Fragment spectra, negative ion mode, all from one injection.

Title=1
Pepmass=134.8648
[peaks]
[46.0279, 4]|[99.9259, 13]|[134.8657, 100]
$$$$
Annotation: Likely inorganic or metal-containing ion. This scan alone may not settle the call. Estimated probability 0.78. The spectrum may be mixed. Elutes at 19.4 min. Collision energy 77.

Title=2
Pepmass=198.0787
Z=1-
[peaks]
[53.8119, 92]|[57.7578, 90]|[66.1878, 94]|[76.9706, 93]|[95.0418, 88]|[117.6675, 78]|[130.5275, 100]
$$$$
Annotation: Best ion formula, uncertain: C10H8N5-. This scan alone may not settle the call. Much of the strong signal is not assigned to this ion. Elutes at 19.4 min. Collision energy 77.

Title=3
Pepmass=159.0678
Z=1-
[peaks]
[65.0147, 47] (C3HN2- (loss of C5H6N2))|[91.0309, 21] (C5H3N2- (loss of C3H4N2))|[99.9257, 23]|[106.0418, 34] (C5H4N3- (loss of C3H3N))|[109.9830, 23]|[116.9287, 45]|[123.9023, 34]|[132.0574, 95] (C7H6N3- (loss of HCN))
[159.0677, 100] (precursor)
$$$$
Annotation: C8H7N4-; most likely C8H8N4 as [M-H]-. No structure assigned. This scan alone may not settle the call. Estimated probability 0.72. The spectrum may be mixed. Elutes at 19.4 min. Collision energy 77.

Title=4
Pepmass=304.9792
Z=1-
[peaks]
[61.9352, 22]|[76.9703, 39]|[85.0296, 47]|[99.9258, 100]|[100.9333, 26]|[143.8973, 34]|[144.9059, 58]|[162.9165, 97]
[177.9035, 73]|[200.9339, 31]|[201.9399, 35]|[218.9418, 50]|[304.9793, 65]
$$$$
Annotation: Likely inorganic or metal-containing ion. Estimated probability 0.80. Elutes at 19.4 min. Collision energy 77.

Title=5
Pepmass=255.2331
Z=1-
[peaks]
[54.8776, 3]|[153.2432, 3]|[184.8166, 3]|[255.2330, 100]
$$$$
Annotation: Ion formula C16H31O2-; adduct and structure open. This scan alone may not settle the call. Elutes at 19.4 min. Collision energy 77.

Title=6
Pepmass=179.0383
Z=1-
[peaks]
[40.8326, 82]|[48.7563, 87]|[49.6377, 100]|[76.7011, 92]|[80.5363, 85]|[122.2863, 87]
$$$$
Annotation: Best ion formula, uncertain: C6H11O4S-. This scan alone may not settle the call. Much of the strong signal is not assigned to this ion. Elutes at 19.4 min. Collision energy 77.

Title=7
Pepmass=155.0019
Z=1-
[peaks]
[69.5204, 67]|[76.9701, 100] (CHO2S- (loss of C2H6O3))
$$$$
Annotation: Best ion formula, uncertain: C3H7O5S-. This scan alone may not settle the call. Estimated probability 0.87. Elutes at 19.4 min. Collision energy 77.
Structure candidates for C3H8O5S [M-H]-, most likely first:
- 8% methyl 2,2-dihydroxyethanesulfonate, COS(=O)(=O)CC(O)O
- 4% 2-hydroxypropan-2-yl hydrogen sulfate, CC(C)(O)OS(=O)(=O)O
- 88% other

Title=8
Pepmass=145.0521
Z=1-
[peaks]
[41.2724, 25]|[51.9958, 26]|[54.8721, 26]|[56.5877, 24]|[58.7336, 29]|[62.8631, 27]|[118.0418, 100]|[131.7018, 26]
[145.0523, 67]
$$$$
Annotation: Ion formula C7H5N4-; adduct and structure open. This scan alone may not settle the call. Much of the strong signal is not assigned to this ion. Elutes at 19.4 min. Collision energy 77.

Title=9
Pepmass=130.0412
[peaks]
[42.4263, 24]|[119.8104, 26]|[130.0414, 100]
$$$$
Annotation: Ion formula C7H4N3-; adduct and structure open. This scan alone may not settle the call. Elutes at 19.4 min. Collision energy 77.

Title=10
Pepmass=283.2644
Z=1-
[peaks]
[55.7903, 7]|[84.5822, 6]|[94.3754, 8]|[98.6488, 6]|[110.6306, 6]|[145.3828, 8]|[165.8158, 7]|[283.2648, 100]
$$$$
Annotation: Best ion formula, uncertain: C18H35O2-. This scan alone may not settle the call. Elutes at 19.5 min. Collision energy 77.

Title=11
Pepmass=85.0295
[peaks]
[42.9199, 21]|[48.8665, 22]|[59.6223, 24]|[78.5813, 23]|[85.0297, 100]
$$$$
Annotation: Best ion formula, uncertain: C4H5O2-. This scan alone may not settle the call. Elutes at 19.5 min. Collision energy 77.

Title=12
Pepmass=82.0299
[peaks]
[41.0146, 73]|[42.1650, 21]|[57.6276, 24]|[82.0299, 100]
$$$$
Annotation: Ion formula C4H4NO-; adduct and structure open. May be an in-source fragment. Elutes at 19.5 min. Collision energy 77.

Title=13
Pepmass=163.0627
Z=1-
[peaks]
[68.1419, 53]|[78.4906, 50]|[82.0413, 85] (C3H4N3- (loss of C4H3NO))|[94.4648, 50]|[121.0521, 100] (C5H5N4- (loss of C2H2O))
$$$$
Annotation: Best ion formula, uncertain: C7H7N4O-. Estimated probability 0.68. Elutes at 19.5 min. Collision energy 77.

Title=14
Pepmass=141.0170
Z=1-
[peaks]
[50.4578, 2]|[59.0139, 100] (C2H3O2- (loss of C2H3NaO2))|[65.3069, 2]|[88.8241, 2]|[101.6019, 2]
$$$$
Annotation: Best ion formula, uncertain: C4H6NaO4-. This ion alone may not settle the call. Estimated probability 0.89. Elutes at 19.5 min. Collision energy 77.

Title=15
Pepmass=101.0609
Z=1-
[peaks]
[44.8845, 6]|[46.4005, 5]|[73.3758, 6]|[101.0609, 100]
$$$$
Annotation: Ion formula C5H9O2-; adduct and structure open. This scan alone may not settle the call. Elutes at 19.5 min. Collision energy 77.

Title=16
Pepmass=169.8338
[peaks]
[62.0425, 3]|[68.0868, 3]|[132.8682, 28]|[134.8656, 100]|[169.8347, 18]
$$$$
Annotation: Likely inorganic or metal-containing ion. Estimated probability 0.65. Elutes at 19.5 min. Collision energy 77.

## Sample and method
Sample origin: Escherichia coli
Mass spectrometer: Thermo Orbitrap Exploris 240
Sample metadata: strain: clinical isolate; time: 4 h; material: bacterial cell pellet; treatment: untreated growth control
Data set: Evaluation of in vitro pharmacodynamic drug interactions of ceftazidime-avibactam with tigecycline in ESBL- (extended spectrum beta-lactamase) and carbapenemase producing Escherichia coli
